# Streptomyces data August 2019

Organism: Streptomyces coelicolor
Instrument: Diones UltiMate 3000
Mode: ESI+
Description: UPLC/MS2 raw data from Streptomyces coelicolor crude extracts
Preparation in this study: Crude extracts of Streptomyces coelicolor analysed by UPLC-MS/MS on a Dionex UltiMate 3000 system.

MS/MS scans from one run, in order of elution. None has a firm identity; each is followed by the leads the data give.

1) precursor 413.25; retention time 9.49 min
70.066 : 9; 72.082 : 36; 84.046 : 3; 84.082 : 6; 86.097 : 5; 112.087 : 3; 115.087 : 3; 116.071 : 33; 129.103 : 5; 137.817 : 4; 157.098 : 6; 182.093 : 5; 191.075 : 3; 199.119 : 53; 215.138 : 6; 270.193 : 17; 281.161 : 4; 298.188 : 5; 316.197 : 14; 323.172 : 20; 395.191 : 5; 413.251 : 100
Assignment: Low-mass fragments fit 116.071 C5H10NO2+, 115.087 C5H11N2O+, 86.097 C5H12N+, 84.082 C5H10N+, 84.046 C4H6NO+, 72.082 C4H10N+, 70.066 C4H8N+. Possible markers: 70.066 (proline immonium).

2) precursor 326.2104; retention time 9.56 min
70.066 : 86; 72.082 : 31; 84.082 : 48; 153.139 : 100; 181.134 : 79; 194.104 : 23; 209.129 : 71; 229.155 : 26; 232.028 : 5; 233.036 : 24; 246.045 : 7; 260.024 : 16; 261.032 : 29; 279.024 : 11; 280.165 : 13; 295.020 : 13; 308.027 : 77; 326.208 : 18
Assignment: Low-mass fragments fit 84.082 C5H10N+, 72.082 C4H10N+, 70.066 C4H8N+. Possible markers: 84.082 (lysine or pipecolate immonium), 70.066 (proline immonium).

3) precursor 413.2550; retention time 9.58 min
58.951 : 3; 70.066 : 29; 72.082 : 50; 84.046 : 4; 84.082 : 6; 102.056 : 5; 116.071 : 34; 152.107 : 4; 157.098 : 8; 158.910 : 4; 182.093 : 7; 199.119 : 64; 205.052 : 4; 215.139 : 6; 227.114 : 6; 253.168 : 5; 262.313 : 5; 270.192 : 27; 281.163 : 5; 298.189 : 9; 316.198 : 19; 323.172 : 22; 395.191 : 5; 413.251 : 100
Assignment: Low-mass fragments fit 116.071 C5H10NO2+, 102.056 C4H8NO2+, 84.082 C5H10N+, 84.046 C4H6NO+, 72.082 C4H10N+, 70.066 C4H8N+. Possible markers: 70.066 (proline immonium).

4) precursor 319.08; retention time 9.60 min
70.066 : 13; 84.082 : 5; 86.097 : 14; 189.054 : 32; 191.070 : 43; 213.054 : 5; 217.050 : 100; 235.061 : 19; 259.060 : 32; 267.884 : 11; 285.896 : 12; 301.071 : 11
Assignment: Low-mass fragments fit 86.097 C5H12N+, 84.082 C5H10N+, 70.066 C4H8N+.

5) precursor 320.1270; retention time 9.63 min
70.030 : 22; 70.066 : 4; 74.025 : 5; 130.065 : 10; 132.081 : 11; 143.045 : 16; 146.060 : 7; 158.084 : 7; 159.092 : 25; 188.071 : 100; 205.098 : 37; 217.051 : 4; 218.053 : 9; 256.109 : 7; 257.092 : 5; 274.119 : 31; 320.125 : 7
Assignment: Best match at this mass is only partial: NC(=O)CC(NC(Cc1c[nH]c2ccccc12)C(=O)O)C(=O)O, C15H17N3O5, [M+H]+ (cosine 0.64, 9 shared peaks). Low-mass fragments fit 70.030 C3H4NO+.

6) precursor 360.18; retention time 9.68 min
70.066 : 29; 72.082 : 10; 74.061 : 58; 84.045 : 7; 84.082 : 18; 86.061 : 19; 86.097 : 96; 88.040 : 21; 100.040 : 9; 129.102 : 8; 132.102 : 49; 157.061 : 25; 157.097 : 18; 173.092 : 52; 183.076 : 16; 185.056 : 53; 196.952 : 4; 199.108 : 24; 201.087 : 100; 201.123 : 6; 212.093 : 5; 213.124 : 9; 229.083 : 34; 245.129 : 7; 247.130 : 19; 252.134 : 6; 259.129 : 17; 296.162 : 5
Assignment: Low-mass fragments fit 88.040 C3H6NO2+, 86.097 C5H12N+, 86.061 C4H8NO+, 84.082 C5H10N+, 74.061 C3H8NO+, 72.082 C4H10N+, 70.066 C4H8N+. Possible markers: 86.097 (leucine or isoleucine immonium), 84.082 (lysine or pipecolate immonium), 70.066 (proline immonium).

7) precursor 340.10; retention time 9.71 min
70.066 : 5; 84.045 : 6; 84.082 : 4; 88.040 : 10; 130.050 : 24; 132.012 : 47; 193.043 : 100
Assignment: Low-mass fragments fit 88.040 C3H6NO2+, 84.045 C4H6NO+, 70.066 C4H8N+.

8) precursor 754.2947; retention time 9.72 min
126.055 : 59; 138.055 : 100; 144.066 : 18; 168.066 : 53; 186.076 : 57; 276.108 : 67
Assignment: Unknown.

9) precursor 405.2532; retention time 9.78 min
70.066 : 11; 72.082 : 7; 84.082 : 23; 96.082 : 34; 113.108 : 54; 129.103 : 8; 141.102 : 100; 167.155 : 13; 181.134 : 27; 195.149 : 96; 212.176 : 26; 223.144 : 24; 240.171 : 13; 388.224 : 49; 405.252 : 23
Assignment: Low-mass fragments fit 113.108 C6H13N2+, 96.082 C6H10N+, 84.082 C5H10N+, 72.082 C4H10N+, 70.066 C4H8N+. Possible markers: 84.082 (lysine or pipecolate immonium).

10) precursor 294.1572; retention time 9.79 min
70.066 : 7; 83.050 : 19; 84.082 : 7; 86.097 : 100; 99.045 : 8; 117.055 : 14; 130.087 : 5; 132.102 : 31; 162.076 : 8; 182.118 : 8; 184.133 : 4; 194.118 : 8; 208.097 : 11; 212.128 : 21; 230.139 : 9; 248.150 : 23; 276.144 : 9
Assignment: Low-mass fragments fit 86.097 C5H12N+, 84.082 C5H10N+, 70.066 C4H8N+. Possible markers: 86.097 (leucine or isoleucine immonium).

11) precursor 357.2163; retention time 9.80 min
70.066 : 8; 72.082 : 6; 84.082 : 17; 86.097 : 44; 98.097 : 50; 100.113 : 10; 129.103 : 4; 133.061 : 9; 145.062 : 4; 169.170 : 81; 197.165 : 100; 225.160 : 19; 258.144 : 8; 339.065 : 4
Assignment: Low-mass fragments fit 169.170 C10H21N2+, 100.113 C6H14N+, 98.097 C6H12N+, 86.097 C5H12N+, 84.082 C5H10N+, 72.082 C4H10N+, 70.066 C4H8N+. Possible markers: 86.097 (leucine or isoleucine immonium), 84.082 (lysine or pipecolate immonium).

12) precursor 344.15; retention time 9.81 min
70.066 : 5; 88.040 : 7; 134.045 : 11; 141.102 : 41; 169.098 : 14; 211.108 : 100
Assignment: Low-mass fragments fit 88.040 C3H6NO2+, 70.066 C4H8N+.

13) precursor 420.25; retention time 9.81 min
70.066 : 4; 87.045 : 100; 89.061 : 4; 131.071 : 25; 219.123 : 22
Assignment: Low-mass fragments fit 87.045 C4H7O2+.

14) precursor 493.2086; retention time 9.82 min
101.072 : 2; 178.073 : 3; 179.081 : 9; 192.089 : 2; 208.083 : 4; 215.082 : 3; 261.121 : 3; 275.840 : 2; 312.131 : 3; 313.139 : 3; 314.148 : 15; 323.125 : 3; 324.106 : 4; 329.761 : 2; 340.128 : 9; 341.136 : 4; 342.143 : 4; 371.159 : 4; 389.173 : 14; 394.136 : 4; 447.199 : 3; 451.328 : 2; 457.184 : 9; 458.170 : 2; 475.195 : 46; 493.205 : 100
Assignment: No confident match or formula.

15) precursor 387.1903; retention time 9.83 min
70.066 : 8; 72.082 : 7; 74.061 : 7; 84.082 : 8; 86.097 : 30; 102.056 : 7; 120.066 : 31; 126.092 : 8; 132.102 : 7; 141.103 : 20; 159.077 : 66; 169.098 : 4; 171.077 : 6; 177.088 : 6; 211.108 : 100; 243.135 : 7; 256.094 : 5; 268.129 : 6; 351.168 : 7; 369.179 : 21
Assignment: Low-mass fragments fit 120.066 C4H10NO3+, 102.056 C4H8NO2+, 86.097 C5H12N+, 84.082 C5H10N+, 74.061 C3H8NO+, 72.082 C4H10N+, 70.066 C4H8N+. Possible markers: 86.097 (leucine or isoleucine immonium).

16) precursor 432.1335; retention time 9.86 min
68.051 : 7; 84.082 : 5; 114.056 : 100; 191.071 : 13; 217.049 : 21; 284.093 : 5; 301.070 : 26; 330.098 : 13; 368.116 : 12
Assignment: Low-mass fragments fit 68.051 C4H6N+.

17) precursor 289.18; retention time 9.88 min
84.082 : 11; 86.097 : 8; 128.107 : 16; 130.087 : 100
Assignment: Low-mass fragments fit 86.097 C5H12N+, 84.082 C5H10N+.

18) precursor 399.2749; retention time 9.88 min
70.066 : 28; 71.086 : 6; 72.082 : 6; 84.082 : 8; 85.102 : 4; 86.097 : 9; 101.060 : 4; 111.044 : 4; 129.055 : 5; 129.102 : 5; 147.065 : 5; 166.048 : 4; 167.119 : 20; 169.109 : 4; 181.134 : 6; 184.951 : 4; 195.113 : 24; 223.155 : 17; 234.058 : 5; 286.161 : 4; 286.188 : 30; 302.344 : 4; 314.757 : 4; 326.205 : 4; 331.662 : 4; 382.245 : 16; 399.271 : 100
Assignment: Low-mass fragments fit 86.097 C5H12N+, 85.102 C6H13+, 84.082 C5H10N+, 72.082 C4H10N+, 71.086 C5H11+, 70.066 C4H8N+. Possible markers: 86.097 (leucine or isoleucine immonium), 84.082 (lysine or pipecolate immonium), 70.066 (proline immonium).

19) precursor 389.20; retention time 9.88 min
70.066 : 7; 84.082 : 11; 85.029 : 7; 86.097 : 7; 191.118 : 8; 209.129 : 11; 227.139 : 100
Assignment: Low-mass fragments fit 86.097 C5H12N+, 85.029 C4H5O2+, 84.082 C5H10N+, 70.066 C4H8N+.
